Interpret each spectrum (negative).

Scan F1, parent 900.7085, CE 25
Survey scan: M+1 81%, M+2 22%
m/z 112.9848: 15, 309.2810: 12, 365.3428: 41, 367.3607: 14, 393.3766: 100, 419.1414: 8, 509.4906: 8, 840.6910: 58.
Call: Composition C51H99NO9P-; not identified further. Eluted at 911 s.

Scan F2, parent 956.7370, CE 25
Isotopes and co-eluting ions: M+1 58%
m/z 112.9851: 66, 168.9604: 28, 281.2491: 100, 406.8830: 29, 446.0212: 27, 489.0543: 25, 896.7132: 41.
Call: Ion formula probably C54H103NO10P-. Eluted at 911 s.

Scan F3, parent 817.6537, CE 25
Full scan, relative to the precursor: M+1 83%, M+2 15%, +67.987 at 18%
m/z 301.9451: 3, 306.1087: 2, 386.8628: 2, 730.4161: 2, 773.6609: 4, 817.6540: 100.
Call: Ion formula probably C57H85O3-. Eluted at 912 s.

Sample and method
Species: Homo sapiens
Instrument: ABI Sciex 6600 TripleTOF
This injection: genotype: wild type; strain: PLC/PRF/5 (PLC) hepatocellular carcinoma cell line; material: Cultured cells; chromatography: HILIC; ACQUITY UPLC BEH Amide (100 x 2.1mm,1.7um)
Data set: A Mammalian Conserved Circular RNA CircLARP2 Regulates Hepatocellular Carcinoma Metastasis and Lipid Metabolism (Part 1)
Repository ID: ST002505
